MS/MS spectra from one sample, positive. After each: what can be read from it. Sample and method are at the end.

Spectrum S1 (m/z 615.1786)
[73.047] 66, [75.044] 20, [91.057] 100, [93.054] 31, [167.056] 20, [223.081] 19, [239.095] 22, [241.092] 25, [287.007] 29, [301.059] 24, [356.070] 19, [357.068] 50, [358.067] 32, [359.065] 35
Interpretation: Low-mass fragments fit 93.054 C3H9O3+, 75.044 C3H7O2+. No formula scored well. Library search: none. Retention 7.7 min.

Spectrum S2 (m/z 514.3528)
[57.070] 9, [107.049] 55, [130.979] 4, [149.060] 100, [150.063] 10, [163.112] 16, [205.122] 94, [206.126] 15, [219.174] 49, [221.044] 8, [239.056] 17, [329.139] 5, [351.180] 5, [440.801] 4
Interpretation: Likely formula C31H44O5 ([M+NH4]+, ion C31H48NO5+). A better scan would help confirm this. Retention 6.8 min.
Peak formulas, by exact mass: 57.070 C4H9+; 107.049 C7H7O+; 149.060 C9H9O2+; 163.112 C11H15O+; 205.122 C13H17O2+; 219.174 C15H23O+; 221.044 C11H9O5+; 329.139 C19H21O5+
Chance of each structure for C31H44O5 [M+NH4]+: Cc1cc(CCC(=O)O)cc(C(C)(C)C)c1OC(=O)CCc1cc(C(C)(C)C)c(O)c(C(C)(C)C)c1 12%; other 88%

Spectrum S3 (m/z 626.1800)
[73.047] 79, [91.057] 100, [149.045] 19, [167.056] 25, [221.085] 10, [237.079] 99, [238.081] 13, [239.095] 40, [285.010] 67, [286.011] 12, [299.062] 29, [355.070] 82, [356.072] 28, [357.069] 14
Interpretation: Reads as siloxane background ion. Retention 6.7 min.

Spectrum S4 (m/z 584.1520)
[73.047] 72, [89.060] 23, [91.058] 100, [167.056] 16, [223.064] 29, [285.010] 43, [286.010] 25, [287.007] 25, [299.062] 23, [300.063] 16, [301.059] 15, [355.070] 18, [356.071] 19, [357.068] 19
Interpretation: Low-mass fragments fit 89.060 C4H9O2+. No formula scored well. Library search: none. Retention 7.1 min.

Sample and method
Sample origin: Homo sapiens
Acquired on: Q Exactive
Sample: material: human milk
Keywords: Human milk, Breastmilk
Accession: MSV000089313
